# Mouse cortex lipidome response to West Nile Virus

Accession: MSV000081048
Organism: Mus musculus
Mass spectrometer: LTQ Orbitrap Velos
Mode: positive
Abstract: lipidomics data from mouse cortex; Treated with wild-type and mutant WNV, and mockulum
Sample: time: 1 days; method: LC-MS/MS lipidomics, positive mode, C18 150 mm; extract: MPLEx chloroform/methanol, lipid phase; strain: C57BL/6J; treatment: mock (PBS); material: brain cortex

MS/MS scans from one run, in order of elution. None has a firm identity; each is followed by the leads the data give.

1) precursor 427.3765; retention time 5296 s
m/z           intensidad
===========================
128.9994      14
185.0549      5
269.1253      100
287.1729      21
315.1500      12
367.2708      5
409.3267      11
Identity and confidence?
The ion is C26H51O4+. This scan alone may not settle the call. Much of the strong signal is not assigned to this ion.

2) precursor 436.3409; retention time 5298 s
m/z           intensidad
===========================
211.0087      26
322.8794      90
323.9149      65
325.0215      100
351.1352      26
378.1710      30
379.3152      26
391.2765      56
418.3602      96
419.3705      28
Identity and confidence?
Tentative composition C26H46NO4+. This scan alone may not settle the call. Much of the strong signal is not assigned to this ion.

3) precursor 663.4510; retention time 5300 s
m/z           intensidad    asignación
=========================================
439.2023      14            C26H32O4P+
495.2643      100           C30H40O4P+
551.3273      65            C34H48O4P+
607.3896      17            C38H56O4P+
What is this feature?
Likely Tris(2,4-di-tert-butylphenyl)phosphate, CC(C)(C)c1ccc(OP(=O)(Oc2ccc(C(C)(C)C)cc2C(C)(C)C)Oc2ccc(C(C)(C)C)cc2C(C)(C)C)c(C(C)(C)C)c1 (C42H63O4P, [M+H]+). Class: Organic phosphoric acids and derivatives.
Possible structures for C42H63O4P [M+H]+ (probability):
Tris(2,4-di-tert-butylphenyl)phosphate, CC(C)(C)c1ccc(OP(=O)(Oc2ccc(C(C)(C)C)cc2C(C)(C)C)Oc2ccc(C(C)(C)C)cc2C(C)(C)C)c(C(C)(C)C)c1 0.80
tris(3,5-ditert-butylphenyl) phosphate, CC(C)(C)c1cc(OP(=O)(Oc2cc(C(C)(C)C)cc(C(C)(C)C)c2)Oc2cc(C(C)(C)C)cc(C(C)(C)C)c2)cc(C(C)(C)C)c1 0.04
other 0.16

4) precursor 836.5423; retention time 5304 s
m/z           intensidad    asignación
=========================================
508.2625      13
552.3527      13
651.5724      100           C44H75O3+
695.5659      7
738.6545      15
749.5498      23            C44H78O7P+
762.4075      6
776.7328      12
777.6063      20
818.2097      7
Best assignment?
Tentative composition C46H79NO10P+. Class: Glycerophospholipids. This scan alone may not settle the call.

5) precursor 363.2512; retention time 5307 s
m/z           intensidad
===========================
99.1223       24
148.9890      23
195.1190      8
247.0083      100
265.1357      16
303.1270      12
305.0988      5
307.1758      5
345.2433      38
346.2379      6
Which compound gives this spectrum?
Tentative composition C22H35O4+. Much of the strong signal is not assigned to this ion.

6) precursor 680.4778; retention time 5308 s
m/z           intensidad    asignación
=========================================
465.3006      10
505.5017      9
595.2227      13
608.5038      10
620.4069      20
622.4934      9
624.4867      30
644.9931      10
662.4468      100           C42H63O4P+•
663.3870      31
What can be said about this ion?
Tentative composition C42H67NO4P+. This ion alone may not settle the call.

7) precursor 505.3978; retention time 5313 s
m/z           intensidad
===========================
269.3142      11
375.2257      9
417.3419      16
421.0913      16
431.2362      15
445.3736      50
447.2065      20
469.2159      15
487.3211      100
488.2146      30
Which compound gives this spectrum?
Tentative composition C30H53N2O4+. This scan alone may not settle the call. Much of the strong signal is not assigned to this ion.

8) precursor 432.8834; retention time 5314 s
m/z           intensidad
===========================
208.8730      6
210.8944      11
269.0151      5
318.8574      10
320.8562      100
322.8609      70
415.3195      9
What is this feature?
Reads as inorganic or metal-containing ion.

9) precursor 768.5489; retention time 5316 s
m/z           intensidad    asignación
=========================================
464.3012      7
485.2178      11
627.5712      100           C42H75O3+
628.7801      6
708.6321      10
709.5458      25
711.1100      9
725.4551      11
736.0497      5
751.2745      27
Which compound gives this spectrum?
Tentative composition C43H79NO8P+. Class: Glycerophospholipids.

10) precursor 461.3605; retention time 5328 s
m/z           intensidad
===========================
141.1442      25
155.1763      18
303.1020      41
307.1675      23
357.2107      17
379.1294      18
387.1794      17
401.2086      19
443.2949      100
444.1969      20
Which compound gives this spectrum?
Tentative composition C29H49O4+. This scan alone may not settle the call. Much of the strong signal is not assigned to this ion.

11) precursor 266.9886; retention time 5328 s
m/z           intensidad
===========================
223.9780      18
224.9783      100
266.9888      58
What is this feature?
Reads as inorganic or metal-containing ion.

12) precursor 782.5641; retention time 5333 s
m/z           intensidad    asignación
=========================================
184.0678      5
599.5264      15
723.5520      100           C42H78NO6P+•
Annotation?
Probably PC 36:4, C44H80NO8P, as [M+H]+.

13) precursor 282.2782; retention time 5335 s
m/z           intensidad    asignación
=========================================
95.0854       11            C7H11+
97.1010       16            C7H13+
111.1167      11            C8H15+
114.0911      13            C6H12NO+
128.1067      10            C7H14NO+
135.1165      14            C10H15+
149.1321      13            C11H17+
247.2413      40            C18H31+
265.2519      34            C18H33O+
282.2785      100           precursor
What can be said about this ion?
Tentatively the lipid FA 18:1 amide (C18H35NO, [M+H]+).

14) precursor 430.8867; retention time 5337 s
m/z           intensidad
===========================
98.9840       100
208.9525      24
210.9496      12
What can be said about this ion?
Reads as inorganic or metal-containing ion.

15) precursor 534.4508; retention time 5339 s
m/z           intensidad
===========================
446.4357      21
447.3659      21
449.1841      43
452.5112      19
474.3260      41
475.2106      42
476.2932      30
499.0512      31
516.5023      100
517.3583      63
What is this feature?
Tentative composition C33H60NO4+. This scan alone may not settle the call. Much of the strong signal is not assigned to this ion.

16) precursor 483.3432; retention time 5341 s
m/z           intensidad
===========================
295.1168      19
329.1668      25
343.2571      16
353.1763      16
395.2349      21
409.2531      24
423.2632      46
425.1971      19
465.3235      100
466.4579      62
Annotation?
Tentative composition C29H48NaO4+. This ion alone may not settle the call.

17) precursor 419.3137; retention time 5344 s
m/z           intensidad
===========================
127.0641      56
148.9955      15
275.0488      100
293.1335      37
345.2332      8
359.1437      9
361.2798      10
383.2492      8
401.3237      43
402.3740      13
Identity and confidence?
Tentative composition C26H43O4+. This scan alone may not settle the call. Much of the strong signal is not assigned to this ion.

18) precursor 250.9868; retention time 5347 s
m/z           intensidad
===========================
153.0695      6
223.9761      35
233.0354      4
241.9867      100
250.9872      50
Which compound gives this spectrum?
Reads as inorganic or metal-containing ion.

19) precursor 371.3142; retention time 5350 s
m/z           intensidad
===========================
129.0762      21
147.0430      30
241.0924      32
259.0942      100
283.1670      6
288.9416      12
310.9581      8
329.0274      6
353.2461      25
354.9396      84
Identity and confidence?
The ion is C22H43O4+. This scan alone may not settle the call. Much of the strong signal is not assigned to this ion.

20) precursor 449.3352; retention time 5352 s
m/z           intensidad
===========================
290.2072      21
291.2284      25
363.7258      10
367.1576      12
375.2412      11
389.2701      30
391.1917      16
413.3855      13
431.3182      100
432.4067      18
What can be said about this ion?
Tentative composition C26H45N2O4+.

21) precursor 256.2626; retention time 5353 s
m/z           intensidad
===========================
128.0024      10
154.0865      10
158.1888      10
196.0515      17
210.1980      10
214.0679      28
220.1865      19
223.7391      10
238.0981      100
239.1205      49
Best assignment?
No confident match or formula.

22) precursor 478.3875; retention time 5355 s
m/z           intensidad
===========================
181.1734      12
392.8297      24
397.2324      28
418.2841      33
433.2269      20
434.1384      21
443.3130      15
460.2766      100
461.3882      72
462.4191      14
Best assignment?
Tentative composition C29H52NO4+. This scan alone may not settle the call.

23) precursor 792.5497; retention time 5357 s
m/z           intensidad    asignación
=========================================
651.5471      100           C40H76O4P+
749.4559      16
774.6523      5
What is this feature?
Tentative composition C45H79NO8P+.

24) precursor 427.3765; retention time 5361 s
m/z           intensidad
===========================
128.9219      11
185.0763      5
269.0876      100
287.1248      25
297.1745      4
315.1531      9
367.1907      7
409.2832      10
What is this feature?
The ion is C26H51O4+. This scan alone may not settle the call. Much of the strong signal is not assigned to this ion.

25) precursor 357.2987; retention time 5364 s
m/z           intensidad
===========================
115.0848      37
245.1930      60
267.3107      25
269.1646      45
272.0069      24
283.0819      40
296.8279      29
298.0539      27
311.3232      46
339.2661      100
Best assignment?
Tentative composition C21H41O4+. This scan alone may not settle the call. Much of the strong signal is not assigned to this ion.

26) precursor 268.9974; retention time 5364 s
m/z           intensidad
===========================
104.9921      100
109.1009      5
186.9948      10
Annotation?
Reads as salt cluster ion (C6H9O6Na4+).

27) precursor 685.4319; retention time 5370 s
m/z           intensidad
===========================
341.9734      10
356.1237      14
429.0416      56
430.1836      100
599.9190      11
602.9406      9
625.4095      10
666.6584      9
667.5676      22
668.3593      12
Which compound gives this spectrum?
The ion is C42H63NaO4P+. This ion alone may not settle the call.

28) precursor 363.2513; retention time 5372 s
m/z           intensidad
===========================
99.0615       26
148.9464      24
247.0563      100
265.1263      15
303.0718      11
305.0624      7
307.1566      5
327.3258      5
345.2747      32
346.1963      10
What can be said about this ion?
Tentative composition C22H35O4+. This scan alone may not settle the call. Much of the strong signal is not assigned to this ion.

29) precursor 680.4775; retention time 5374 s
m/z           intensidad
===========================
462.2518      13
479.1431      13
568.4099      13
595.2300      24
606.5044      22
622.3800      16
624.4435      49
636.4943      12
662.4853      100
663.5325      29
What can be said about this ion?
Tentative composition C42H67NO4P+. This ion alone may not settle the call. Much of the strong signal is not assigned to this ion.

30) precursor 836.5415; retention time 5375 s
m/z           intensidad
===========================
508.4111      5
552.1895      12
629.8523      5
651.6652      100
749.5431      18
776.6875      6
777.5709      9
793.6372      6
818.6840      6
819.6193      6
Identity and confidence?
Tentative composition C46H79NO10P+. This scan alone may not settle the call.
